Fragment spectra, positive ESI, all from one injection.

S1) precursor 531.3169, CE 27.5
67.0551 24 C5H7+
71.0863 16 C5H11+
79.0550 23 C6H7+
81.0706 27 C6H9+
91.0549 15 C7H7+
93.0705 30 C7H9+
95.0862 22 C7H11+
105.0703 13 C8H9+
107.0860 18 C8H11+
121.1015 17 C9H13+
135.1171 15 C10H15+
179.1432 42 C12H19O+
277.2166 36 C18H29O2+
351.2531 100 C21H35O4+
Tentatively the lipid MGMG 18:3;O (C27H46O10, [M+H]+).

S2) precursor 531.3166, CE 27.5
67.0550 21 C5H7+
71.0863 16 C5H11+
79.0550 19 C6H7+
81.0706 21 C6H9+
91.0548 15 C7H7+
93.0706 28 C7H9+
95.0861 16 C7H11+
99.0810 12 C6H11O+
105.0704 11 C8H9+
107.0859 16 C8H11+
135.1170 14 C10H15+
179.1432 36 C12H19O+
277.2162 25 C18H29O2+
351.2530 100 C21H35O4+
Tentatively the lipid MGMG 18:3;O (C27H46O10, [M+H]+).

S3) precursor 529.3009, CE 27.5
61.0293 25 C2H5O2+
67.0550 34 C5H7+
69.0706 29 C5H9+
79.0549 33 C6H7+
81.0705 35 C6H9+
91.0548 27 C7H7+
93.0704 31 C7H9+
97.0653 37 C6H9O+
105.0702 26 C8H9+
107.0859 31 C8H11+
149.0962 24 C10H13O+
275.2005 57 C18H27O2+
349.2372 100
367.2482 31 C21H35O5+
Ion C27H45O10+, likely [M+H]+ of C27H44O10; structure open. Likely class: Fatty Acyls.

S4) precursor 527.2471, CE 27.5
67.0550 3 C5H7+
79.0551 4 C6H7+
81.0705 3 C6H9+
97.0653 3 C6H9O+
105.0705 3 C8H9+
261.1824 3 C15H26NaO2+
279.1936 4 C15H28NaO3+
365.2185 3 C17H33O8+
423.2358 7 C21H36NaO7+
441.2466 10 C21H38NaO8+ (C3H2O3 lost)
465.2454 10
483.2566 21 C23H40NaO9+ (CO2 lost)
509.2359 19 C24H38NaO10+ (H2O lost)
527.2463 100 C24H40NaO11+ (precursor)
Ion C24H40NaO11+, likely [M+Na]+ of C24H40O11; structure open.

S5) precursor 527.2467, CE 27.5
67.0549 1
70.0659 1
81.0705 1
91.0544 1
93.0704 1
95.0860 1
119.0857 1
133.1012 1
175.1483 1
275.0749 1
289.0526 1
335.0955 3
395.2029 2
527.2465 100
Fragments with one fitting formula: 133.1012 C10H13+, 119.0857 C9H11+, 95.0860 C7H11+, 93.0704 C7H9+, 91.0544 C7H7+, 81.0705 C6H9+, 70.0659 C4H8N+, 67.0549 C5H7+. Possible markers: 91.0544 (benzyl or tropylium), 70.0659 (proline immonium). No confident formula. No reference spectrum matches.

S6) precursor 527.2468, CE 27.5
67.0549 1 C5H7+
79.0549 1 C6H7+
81.0707 2 C6H9+
97.0654 1 C6H9O+
273.1855 1 C18H25O2+
279.1941 4 C15H28NaO3+
302.1397 1
365.2316 1 C19H34NaO5+
423.2358 2 C21H36NaO7+
441.2456 7
465.2467 5 C23H38NaO8+ (CH2O3 lost)
483.2569 13 C23H40NaO9+ (CO2 lost)
509.2359 17 C24H38NaO10+ (H2O lost)
527.2463 100 C24H40NaO11+ (precursor)
Ion C24H40NaO11+, likely [M+Na]+ of C24H40O11; structure open.

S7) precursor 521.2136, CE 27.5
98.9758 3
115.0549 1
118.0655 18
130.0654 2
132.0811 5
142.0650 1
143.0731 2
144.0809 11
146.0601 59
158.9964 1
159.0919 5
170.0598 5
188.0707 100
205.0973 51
Fragments with one fitting formula: 159.0919 C10H11N2+, 146.0601 C9H8NO+, 144.0809 C10H10N+, 118.0655 C8H8N+. Candidate ion formulas, none certain: C25H33N2O10+, score 0.26. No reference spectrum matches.

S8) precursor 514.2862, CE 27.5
67.0551 13 C5H7+
81.0342 80 C5H5O+
83.0863 22 C6H11+
91.0549 12 C7H7+
95.0497 25 C6H7O+
157.1015 12 C12H13+
175.1118 13 C12H15O+
193.1224 62 C12H17O2+
267.1593 51 C15H23O4+
272.0641 11
285.1698 100
309.1707 10
313.1189 18
373.1398 50
Ion C22H44NO12+, likely [M+NH4]+ of C22H40O12; structure open.

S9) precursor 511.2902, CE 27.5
67.0550 59 C5H7+
69.0707 43 C5H9+
79.0549 55 C6H7+
81.0342 47 C5H5O+
81.0706 61 C6H9+
91.0548 56 C7H7+
93.0705 48 C7H9+
105.0703 59 C8H9+
107.0860 52 C8H11+
119.0858 40 C9H11+
133.1012 42 C10H13+
275.2008 100 C18H27O2+
349.2372 94 C21H33O4+
511.2926 44 C27H43O9+ (precursor)
Ion formula probably C27H43O9+.

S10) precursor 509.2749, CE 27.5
55.0551 54 C4H7+
67.0551 66 C5H7+
69.0343 58 C4H5O+
79.0549 61 C6H7+
81.0342 98 C5H5O+
81.0705 55 C6H9+
91.0548 58 C7H7+
107.0859 46 C8H11+
125.0964 40 C8H13O+
173.0445 53 C7H9O5+
189.1121 45 C9H17O4+
273.1848 54 C18H25O2+
291.1955 52 C18H27O3+
509.2775 100 C27H41O9+ (precursor)
Ion formula probably C27H41O9+.

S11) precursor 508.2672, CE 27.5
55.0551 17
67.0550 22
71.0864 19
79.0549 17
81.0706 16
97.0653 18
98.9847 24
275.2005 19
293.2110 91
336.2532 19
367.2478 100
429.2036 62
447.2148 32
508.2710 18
Fragments with one fitting formula: 97.0653 C6H9O+, 81.0706 C6H9+, 79.0549 C6H7+. No confident formula. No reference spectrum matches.

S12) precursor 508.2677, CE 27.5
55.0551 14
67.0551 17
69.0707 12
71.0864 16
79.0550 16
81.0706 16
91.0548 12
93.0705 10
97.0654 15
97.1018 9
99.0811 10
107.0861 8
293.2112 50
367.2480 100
Fragments with one fitting formula: 107.0861 C8H11+, 99.0811 C6H11O+, 97.1018 C7H13+, 97.0654 C6H9O+, 93.0705 C7H9+, 91.0548 C7H7+, 81.0706 C6H9+, 79.0550 C6H7+. No confident formula. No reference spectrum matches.

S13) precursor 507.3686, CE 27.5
55.0551 39 C4H7+
67.0551 80 C5H7+
69.0706 34 C5H9+
79.0549 53 C6H7+
81.0706 100 C6H9+
91.0547 52 C7H7+
93.0704 67 C7H9+
95.0861 49 C7H11+
105.0703 38 C8H9+
107.0859 42 C8H11+
133.1012 32 C10H13+
277.2162 66 C18H29O2+
295.2266 34
489.3569 40
Ion C30H51O6+, likely [M+H]+ of C30H50O6; structure open.

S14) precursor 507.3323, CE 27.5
67.0551 7 C5H7+
79.0549 6 C6H7+
81.0706 6 C6H9+
91.0548 4 C7H7+
93.0705 5 C7H9+
95.0861 6 C7H11+
97.0653 11 C6H9O+
105.0704 4
109.1016 6 C8H13+
119.0859 4 C9H11+
137.0962 12 C9H13O+
165.0911 100 C10H13O2+
207.1381 4 C13H19O2+
373.1645 8
Ion C29H47O7+, likely [M+H]+ of C29H46O7; structure open.

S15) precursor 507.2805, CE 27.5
69.0707 40 C5H9+
81.0706 51 C6H9+
85.0291 26 C4H5O2+
95.0861 50 C7H11+
97.0654 46 C6H9O+
109.1015 43 C8H13+
113.0965 30 C7H13O+
123.1171 32 C9H15+
149.1327 30 C11H17+
205.1950 35 C15H25+
223.2058 33 C15H27O+
241.2163 100 C15H29O2+
259.2270 100 C15H31O3+
373.1645 35
Ion C24H43O11+, likely [M+H]+ of C24H42O11; structure open.

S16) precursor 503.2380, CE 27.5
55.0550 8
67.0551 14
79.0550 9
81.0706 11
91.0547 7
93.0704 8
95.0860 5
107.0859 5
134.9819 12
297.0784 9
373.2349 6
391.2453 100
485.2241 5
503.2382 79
Fragments with one fitting formula: 107.0859 C8H11+, 95.0860 C7H11+, 93.0704 C7H9+, 91.0547 C7H7+, 81.0706 C6H9+, 79.0550 C6H7+. No confident formula. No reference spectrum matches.

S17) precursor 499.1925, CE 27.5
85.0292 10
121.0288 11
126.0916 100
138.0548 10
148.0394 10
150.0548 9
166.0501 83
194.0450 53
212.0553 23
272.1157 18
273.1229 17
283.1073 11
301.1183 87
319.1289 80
Mass differences fit C6H12O6 to 319.1289. Fragments with one fitting formula: 126.0916 C7H12NO+, 85.0292 C4H5O2+. No confident formula. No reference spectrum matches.

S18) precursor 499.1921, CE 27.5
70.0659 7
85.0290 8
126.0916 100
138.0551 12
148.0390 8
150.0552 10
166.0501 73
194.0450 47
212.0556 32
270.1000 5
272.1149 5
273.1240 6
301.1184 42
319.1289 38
Mass differences fit C6H12O6 to 319.1289. Candidate ion formulas, none certain: C22H31N2O11+, score 0.51. Top candidate: [M+H]+ of C22H30N2O11. Under C22H31N2O11+: fragment formulas: 319.1289 C16H19N2O5+, 301.1184 C16H17N2O4+, 273.1240 C15H17N2O3+, 212.0556 C9H10NO5+, 194.0450 C9H8NO4+, 166.0501 C8H8NO3+, 150.0552 C8H8NO2+, 148.0390 C8H6NO2+, 138.0551 C7H8NO2+, 126.0916 C7H12NO+, 85.0290 C4H5O2+, 70.0659 C4H8N+. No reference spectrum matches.

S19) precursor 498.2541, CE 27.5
55.0551 39 C4H7+
67.0551 80 C5H7+
79.0549 45 C6H7+
81.0342 56 C5H5O+
81.0707 35 C6H9+
83.0498 40 C5H7O+
91.0549 35 C7H7+
97.0291 37 C5H5O2+
107.0498 41 C7H7O+
109.1016 56 C8H13+
145.1011 32 C11H13+
163.1119 75 C11H15O+
173.1176 35 C9H17O3+
229.1435 100 C12H21O4+
Ion C21H40NO12+, likely [M+NH4]+ of C21H36O12; structure open.

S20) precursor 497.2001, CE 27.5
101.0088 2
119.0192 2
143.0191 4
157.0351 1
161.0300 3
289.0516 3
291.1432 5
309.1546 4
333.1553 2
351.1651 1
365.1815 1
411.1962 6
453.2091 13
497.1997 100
No confident formula. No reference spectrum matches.

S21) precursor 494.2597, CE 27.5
81.0707 5 C6H9+
85.0291 6 C4H5O2+
85.0654 7 C5H9O+
93.0705 7 C7H9+
95.0862 7 C7H11+
99.0811 5 C6H11O+
107.0860 10 C8H11+
109.1016 16 C8H13+
135.1169 23 C10H15+
149.1326 7 C11H17+
153.1275 14 C10H17O+
175.1483 9 C13H19+
211.1694 100 C13H23O2+
302.1749 13
Ion C22H40NO11+, likely [M+NH4]+ of C22H36O11; structure open.

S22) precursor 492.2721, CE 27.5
67.0550 20 C5H7+
71.0863 24 C5H11+
79.0549 24 C6H7+
81.0706 27 C6H9+
91.0548 16 C7H7+
93.0705 27 C7H9+
95.0861 19 C7H11+
99.0810 19 C6H11O+
107.0859 16 C8H11+
135.1169 17 C10H15+
179.1431 55 C12H19O+
277.2163 43 C18H29O2+
351.2530 100 C21H35O4+
431.2194 64 C21H36O7P+ (C2H7NO lost)
Ion formula probably C23H43NO8P+.

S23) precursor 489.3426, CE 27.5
55.0551 25 C4H7+
67.0551 47 C5H7+
69.0707 48 C5H9+
79.0549 31 C6H7+
81.0706 100 C6H9+
93.0705 42 C7H9+
95.0861 100 C7H11+
97.0654 79 C6H9O+
107.0860 40 C8H11+
109.1016 56 C8H13+
121.1014 27 C9H13+
123.1172 25 C9H15+
149.1326 30 C11H17+
355.1544 24
Ion C26H49O8+, likely [M+H]+ of C26H48O8; structure open.

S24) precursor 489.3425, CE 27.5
67.0551 25 C5H7+
69.0707 20 C5H9+
81.0706 48 C6H9+
85.0291 16 C4H5O2+
85.0655 26 C5H9O+
93.0704 19 C7H9+
95.0861 53 C7H11+
97.0653 22 C6H9O+
107.0860 18 C8H11+
109.1016 33 C8H13+
123.1172 19 C9H15+
137.0963 15 C9H13O+
165.0912 100 C10H13O2+
309.1744 31
Ion formula probably C26H49O8+.

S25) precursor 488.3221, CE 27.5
55.0552 62 C4H7+
67.0551 100 C5H7+
79.0549 33 C6H7+
81.0706 54 C6H9+
83.0862 34 C6H11+
85.0291 24 C4H5O2+
91.0548 25 C7H7+
93.0705 28 C7H9+
95.0862 24 C7H11+
97.1018 43 C7H13+
109.1017 67 C8H13+
125.0964 56 C8H13O+
173.1175 76 C9H17O3+
195.1383 48 C12H19O2+
Ion C25H46NO8+, likely [M+NH4]+ of C25H42O8; structure open.

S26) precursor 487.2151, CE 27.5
56.9657 1
67.0550 1
97.0288 1
98.9761 1
201.0383 1
203.0531 1
239.0975 1
275.0750 1
325.0731 1
333.0793 33 C11H18NaO10+
335.0950 15 C11H20NaO10+
401.1845 2
403.1581 1
487.2152 100 C21H36NaO11+ (precursor)
Tentatively C=CC(C)(CCC=C(C)CO)OC1OC(COC2OCC(O)C(O)C2O)C(O)C(O)C1O or a related isomer (C21H36O11, [M+Na]+). Likely class: Fatty Acyls.
Candidates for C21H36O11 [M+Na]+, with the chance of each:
  C=CC(C)(CCC=C(C)CO)OC1OC(COC2OCC(O)C(O)C2O)C(O)C(O)C1O (17%)
  none of these (83%)

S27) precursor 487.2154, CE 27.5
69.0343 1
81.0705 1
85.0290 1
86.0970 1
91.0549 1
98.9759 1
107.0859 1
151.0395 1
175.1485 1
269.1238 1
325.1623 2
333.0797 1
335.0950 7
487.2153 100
Fragments with one fitting formula: 107.0859 C8H11+, 91.0549 C7H7+, 86.0970 C5H12N+, 85.0290 C4H5O2+, 81.0705 C6H9+. No confident formula. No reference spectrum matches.

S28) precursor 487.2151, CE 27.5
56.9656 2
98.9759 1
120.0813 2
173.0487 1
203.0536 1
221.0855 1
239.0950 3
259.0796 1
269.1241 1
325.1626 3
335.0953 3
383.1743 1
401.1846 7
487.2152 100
Mass differences fit C6H10O5 to 325.1626. Fragments with one fitting formula: 120.0813 C8H10N+. Possible markers: 120.0813 (phenylalanine immonium). No confident formula. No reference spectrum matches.

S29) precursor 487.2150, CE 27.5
67.0549 4 C5H7+
79.0550 4 C6H7+
81.0706 5 C6H9+
85.0291 4 C4H5O2+
91.0548 3 C7H7+
97.0653 4 C6H9O+
105.0703 4 C8H9+
119.0856 4 C9H11+
221.1896 4
307.1899 7 C16H28NaO4+
355.1730 4 C16H28NaO7+
401.2152 4 C18H34NaO8+ (C3H2O3 lost)
443.2249 14
487.2155 100 C21H36NaO11+ (precursor)
Ion C21H36NaO11+, likely [M+Na]+ of C21H36O11; structure open.

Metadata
Species named by the depositors: Boehmeria nivea
MS platform: Q Exactive
Data set: Reference metabolome of Boehmeria nivea, several tissues, redundant spectra removed
